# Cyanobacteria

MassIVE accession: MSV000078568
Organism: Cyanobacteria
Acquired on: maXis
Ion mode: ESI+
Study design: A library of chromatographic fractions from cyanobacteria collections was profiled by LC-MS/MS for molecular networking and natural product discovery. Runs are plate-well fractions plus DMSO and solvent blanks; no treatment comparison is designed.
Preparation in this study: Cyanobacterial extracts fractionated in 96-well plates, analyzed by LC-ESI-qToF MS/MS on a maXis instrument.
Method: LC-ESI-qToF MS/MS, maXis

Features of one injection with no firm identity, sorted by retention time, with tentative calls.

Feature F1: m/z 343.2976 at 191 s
peak 343.295 / 21 = C19H39N2O3+ precursor, peak 341.251 / 13, peak 259.149 / 6, peak 251.150 / 6, peak 241.232 / 25, peak 240.231 / 100 = C15H30NO+, peak 238.982 / 7, peak 189.137 / 7, peak 185.100 / 7, peak 183.178 / 11, peak 166.097 / 6, peak 165.162 / 10 = C12H21+, peak 165.032 / 6, peak 162.107 / 6, peak 160.134 / 7 = C8H18NO2+, peak 158.015 / 6, peak 117.899 / 8, peak 117.053 / 6 = C5H9O3+
Identity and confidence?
Tentative composition C19H39N2O3+. Likely class: Carboxylic acids and derivatives. Estimated probability 0.90.

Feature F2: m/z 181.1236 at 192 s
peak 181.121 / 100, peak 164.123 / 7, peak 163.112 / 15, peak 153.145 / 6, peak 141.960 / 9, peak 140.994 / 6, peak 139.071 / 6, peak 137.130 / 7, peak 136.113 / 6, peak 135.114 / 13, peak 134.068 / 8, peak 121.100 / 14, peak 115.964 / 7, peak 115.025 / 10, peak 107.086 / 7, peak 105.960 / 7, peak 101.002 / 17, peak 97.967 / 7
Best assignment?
Ion formula C11H17O2+; adduct and structure open.

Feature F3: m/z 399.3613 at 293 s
peak 399.361 / 22 = C23H47N2O3+ precursor, peak 397.352 / 7, peak 397.292 / 4, peak 397.232 / 7, peak 396.354 / 8, peak 378.103 / 5, peak 362.277 / 4, peak 357.148 / 4, peak 347.168 / 4, peak 298.298 / 6, peak 297.297 / 23, peak 296.294 / 100 = C19H38NO+, peak 275.845 / 4, peak 260.997 / 5, peak 213.903 / 4, peak 208.135 / 4 = C12H18NO2+, peak 180.943 / 4, peak 135.995 / 5
What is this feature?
Tentative composition C23H47N2O3+. Estimated probability 0.55.
Ranked candidates for C23H46N2O3 [M+H]+: pendecamaine, CCCCCCCCCCCCCCCC(=O)NCCC[N+](C)(C)CC(=O)[O-] 0.49; not listed 0.51

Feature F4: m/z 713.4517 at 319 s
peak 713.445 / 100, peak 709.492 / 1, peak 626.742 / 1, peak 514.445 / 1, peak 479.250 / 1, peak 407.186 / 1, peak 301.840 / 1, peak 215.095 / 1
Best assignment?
Tentative composition C36H66NaO12+. Another ion of the same compound would help confirm this.

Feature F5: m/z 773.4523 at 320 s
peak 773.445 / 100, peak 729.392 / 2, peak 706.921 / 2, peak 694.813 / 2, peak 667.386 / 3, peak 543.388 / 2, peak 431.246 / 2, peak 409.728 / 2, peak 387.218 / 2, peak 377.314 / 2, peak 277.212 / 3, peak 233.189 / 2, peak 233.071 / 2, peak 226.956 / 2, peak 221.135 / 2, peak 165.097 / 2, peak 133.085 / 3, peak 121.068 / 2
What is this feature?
Tentative composition C41H66NaO12+. A better scan would help confirm this.

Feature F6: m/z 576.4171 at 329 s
peak 576.410 / 100 = C30H58NO9+ precursor, peak 570.781 / 6, peak 561.386 / 13, peak 560.387 / 22, peak 559.384 / 38 = C30H55O9+ (NH3 lost), peak 504.329 / 6, peak 447.255 / 14 = C22H39O9+, peak 375.271 / 6 = C20H39O6+, peak 278.224 / 8, peak 277.218 / 14 = C18H29O2+, peak 265.161 / 8, peak 259.203 / 8 = C18H27O+, peak 233.191 / 10 = C16H25O+, peak 167.109 / 5, peak 165.089 / 8 = C10H13O2+, peak 147.081 / 25 = C10H11O+, peak 133.087 / 10 = C6H13O3+, peak 107.030 / 5
Annotation?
Ion formula C30H58NO9+; adduct and structure open. A better scan would help confirm this. Estimated probability 0.92.

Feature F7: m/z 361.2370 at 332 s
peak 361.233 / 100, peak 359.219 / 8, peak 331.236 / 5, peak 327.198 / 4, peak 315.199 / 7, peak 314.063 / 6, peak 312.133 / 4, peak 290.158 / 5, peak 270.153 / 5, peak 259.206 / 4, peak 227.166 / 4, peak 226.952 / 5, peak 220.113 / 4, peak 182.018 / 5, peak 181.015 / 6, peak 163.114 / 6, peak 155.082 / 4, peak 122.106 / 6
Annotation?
Tentative composition C22H33O4+. A better scan would help confirm this.

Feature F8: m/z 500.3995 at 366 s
peak 500.393 / 100 = C28H54NO6+ precursor, peak 498.744 / 1, peak 497.371 / 1, peak 493.296 / 1, peak 482.381 / 2 = C28H52NO5+ (H2O lost), peak 464.280 / 2, peak 463.779 / 3, peak 463.277 / 5, peak 414.423 / 1, peak 339.287 / 1 = C21H39O3+, peak 238.156 / 1, peak 237.154 / 5, peak 236.150 / 28 = C10H22NO5+, peak 173.141 / 1, peak 149.093 / 2, peak 144.100 / 4 = C7H14NO2+, peak 123.079 / 1 = C8H11O+, peak 104.106 / 1 = C5H14NO+
Annotation?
Tentative composition C28H54NO6+. A better scan would help confirm this. Estimated probability 0.74.

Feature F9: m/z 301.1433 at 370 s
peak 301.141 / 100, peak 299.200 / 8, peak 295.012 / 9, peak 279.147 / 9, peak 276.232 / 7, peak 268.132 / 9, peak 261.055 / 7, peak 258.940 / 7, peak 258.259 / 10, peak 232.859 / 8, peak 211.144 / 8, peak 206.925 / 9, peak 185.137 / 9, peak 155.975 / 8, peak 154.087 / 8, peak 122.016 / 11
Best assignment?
Tentative composition C16H22NaO4+. Another ion of the same compound would help confirm this.

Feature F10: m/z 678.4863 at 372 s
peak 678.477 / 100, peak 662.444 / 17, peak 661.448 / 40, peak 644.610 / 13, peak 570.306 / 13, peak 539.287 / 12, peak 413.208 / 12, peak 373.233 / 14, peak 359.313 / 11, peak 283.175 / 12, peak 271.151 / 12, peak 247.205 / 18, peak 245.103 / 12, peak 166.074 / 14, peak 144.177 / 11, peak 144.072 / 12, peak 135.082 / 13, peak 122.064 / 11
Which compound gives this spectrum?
Tentative composition C35H68NO11+. A better scan would help confirm this.

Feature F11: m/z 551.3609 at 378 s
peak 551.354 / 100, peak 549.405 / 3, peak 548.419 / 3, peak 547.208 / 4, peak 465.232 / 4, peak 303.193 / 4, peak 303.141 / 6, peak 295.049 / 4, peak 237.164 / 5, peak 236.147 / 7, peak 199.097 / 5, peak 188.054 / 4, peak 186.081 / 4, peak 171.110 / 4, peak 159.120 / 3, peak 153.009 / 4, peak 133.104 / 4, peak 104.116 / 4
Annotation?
Tentative composition C29H52NaO8+. Another ion of the same compound would help confirm this.

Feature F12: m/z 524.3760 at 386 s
peak 524.370 / 100 = C26H55NO7P+ precursor, peak 522.400 / 9, peak 522.313 / 12, peak 521.310 / 31, peak 506.357 / 10 = C26H53NO6P+ (H2O lost), peak 463.299 / 7, peak 455.755 / 6, peak 435.207 / 6, peak 329.030 / 7, peak 295.159 / 6, peak 236.152 / 15, peak 235.151 / 6, peak 184.073 / 73 = C5H15NO4P+, peak 181.101 / 7 = C14H13+, peak 163.119 / 5, peak 144.098 / 5, peak 124.999 / 15 = C2H6O4P+, peak 104.107 / 18 = C5H14NO+
Which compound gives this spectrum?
Tentative composition C26H55NO7P+. Likely class: Glycerophospholipids. Estimated probability 0.87.

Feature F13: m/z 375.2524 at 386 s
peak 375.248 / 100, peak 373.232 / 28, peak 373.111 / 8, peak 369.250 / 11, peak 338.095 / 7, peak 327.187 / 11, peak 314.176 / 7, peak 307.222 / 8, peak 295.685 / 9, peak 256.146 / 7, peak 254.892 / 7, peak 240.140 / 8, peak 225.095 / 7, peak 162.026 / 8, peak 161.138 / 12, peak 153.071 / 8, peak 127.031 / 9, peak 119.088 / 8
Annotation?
Tentative composition C21H36NaO4+. Another ion of the same compound would help confirm this.

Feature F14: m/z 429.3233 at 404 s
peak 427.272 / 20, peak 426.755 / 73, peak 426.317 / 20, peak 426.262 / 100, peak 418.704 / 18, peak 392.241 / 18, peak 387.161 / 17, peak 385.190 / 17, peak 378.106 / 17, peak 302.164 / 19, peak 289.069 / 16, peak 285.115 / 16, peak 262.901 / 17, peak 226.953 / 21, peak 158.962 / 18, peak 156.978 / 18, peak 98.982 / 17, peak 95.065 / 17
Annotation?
Tentative composition C22H46NaO6+. Another ion of the same compound would help confirm this.

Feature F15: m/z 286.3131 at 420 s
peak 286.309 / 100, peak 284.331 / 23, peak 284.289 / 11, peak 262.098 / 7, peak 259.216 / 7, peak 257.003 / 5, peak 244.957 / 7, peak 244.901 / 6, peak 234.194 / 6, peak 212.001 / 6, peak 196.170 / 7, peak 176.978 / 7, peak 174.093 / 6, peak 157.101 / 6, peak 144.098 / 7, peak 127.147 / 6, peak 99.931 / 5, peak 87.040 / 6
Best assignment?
Tentative composition C18H40NO+. A better scan would help confirm this.

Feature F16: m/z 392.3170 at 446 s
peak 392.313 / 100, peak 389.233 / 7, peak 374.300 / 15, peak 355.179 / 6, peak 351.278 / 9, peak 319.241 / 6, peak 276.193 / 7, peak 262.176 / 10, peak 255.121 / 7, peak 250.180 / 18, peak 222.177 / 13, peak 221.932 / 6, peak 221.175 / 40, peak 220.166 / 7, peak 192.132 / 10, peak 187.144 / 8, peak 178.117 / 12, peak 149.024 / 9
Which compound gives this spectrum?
Tentative composition C24H42NO3+. A better scan would help confirm this.

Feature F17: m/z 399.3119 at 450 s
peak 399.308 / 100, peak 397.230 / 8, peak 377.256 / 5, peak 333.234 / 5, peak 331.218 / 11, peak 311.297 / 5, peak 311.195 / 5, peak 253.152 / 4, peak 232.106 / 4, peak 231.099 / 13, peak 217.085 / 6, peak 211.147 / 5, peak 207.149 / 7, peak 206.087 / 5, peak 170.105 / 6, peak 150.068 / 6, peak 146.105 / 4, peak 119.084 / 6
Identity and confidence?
Tentative composition C21H44NaO5+. Another ion of the same compound would help confirm this.

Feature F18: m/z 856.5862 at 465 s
peak 856.584 / 82 = C50H83NO8P+ precursor, peak 854.548 / 37, peak 853.580 / 15, peak 823.994 / 13, peak 715.876 / 17, peak 523.289 / 12, peak 500.920 / 14, peak 450.223 / 12, peak 441.264 / 13, peak 347.164 / 13, peak 315.168 / 13, peak 313.266 / 13, peak 309.095 / 17, peak 295.203 / 13, peak 287.154 / 16, peak 212.108 / 15 = C14H14NO+, peak 184.073 / 100 = C5H15NO4P+, peak 151.073 / 12
What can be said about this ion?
C50H83NO8P+; most likely C50H84NO9P as [M+H-H2O]+. No structure assigned. Estimated probability 0.75.

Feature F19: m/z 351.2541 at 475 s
peak 351.251 / 36 = C21H35O4+ precursor, peak 349.181 / 8, peak 333.240 / 5 = C21H33O3+ (H2O lost), peak 250.151 / 14, peak 249.146 / 100 = C15H21O3+, peak 248.140 / 4, peak 223.131 / 5 = C13H19O3+, peak 221.119 / 5 = C13H17O3+, peak 179.108 / 5 = C11H15O2+
What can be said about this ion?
Tentative composition C21H35O4+. A better scan would help confirm this. Estimated probability 0.77.
Ranked candidates for C21H34O4 [M+H]+: CCCC1(C(=O)OC(C)C)C2C=CC(C2)C1(CCC)C(=O)OC(C)C 0.10; not listed 0.90

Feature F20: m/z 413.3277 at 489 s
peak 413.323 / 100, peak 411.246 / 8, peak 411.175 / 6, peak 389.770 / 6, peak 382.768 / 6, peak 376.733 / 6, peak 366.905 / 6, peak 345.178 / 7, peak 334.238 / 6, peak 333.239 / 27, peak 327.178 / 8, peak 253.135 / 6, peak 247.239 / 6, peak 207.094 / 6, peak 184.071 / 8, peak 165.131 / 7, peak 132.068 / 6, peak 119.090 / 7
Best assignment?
Tentative composition C22H46NaO5+. Another ion of the same compound would help confirm this.

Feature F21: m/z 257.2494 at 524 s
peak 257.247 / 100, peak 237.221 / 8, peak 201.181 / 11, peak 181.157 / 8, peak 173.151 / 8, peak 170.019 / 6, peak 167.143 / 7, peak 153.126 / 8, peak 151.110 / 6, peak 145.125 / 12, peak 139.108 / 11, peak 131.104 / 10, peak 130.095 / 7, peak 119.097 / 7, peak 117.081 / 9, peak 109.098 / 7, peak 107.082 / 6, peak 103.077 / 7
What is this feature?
Tentative composition C16H33O2+.

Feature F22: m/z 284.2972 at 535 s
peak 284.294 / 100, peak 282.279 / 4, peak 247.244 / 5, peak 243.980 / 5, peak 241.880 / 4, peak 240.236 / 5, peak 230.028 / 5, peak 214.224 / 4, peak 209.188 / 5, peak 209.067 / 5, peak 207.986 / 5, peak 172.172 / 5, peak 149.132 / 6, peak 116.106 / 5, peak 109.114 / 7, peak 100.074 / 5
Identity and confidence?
Tentative composition C18H38NO+. A better scan would help confirm this.

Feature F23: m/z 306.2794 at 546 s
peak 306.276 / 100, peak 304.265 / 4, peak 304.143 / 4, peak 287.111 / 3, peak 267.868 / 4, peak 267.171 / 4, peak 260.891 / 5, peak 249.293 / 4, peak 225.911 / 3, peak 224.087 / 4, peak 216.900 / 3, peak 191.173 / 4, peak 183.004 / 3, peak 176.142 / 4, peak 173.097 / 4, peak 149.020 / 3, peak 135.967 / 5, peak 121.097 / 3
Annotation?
Tentative composition C18H37NNaO+. Another ion of the same compound would help confirm this.

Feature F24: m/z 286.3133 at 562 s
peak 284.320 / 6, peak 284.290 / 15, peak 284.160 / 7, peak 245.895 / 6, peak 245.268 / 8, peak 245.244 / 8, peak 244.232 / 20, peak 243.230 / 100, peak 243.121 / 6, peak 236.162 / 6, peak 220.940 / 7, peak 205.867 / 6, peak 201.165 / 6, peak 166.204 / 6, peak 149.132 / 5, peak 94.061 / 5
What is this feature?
Tentative composition C18H40NO+. A better scan would help confirm this. Some main peaks are unassigned, so the spectrum may be mixed.

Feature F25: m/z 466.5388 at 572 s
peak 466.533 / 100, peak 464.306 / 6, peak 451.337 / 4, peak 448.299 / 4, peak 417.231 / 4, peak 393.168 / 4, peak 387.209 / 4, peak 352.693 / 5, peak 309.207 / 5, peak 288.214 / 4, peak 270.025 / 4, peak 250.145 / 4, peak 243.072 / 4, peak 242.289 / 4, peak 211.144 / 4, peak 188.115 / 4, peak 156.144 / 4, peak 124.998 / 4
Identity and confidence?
Tentative composition C32H68N+. A better scan would help confirm this.
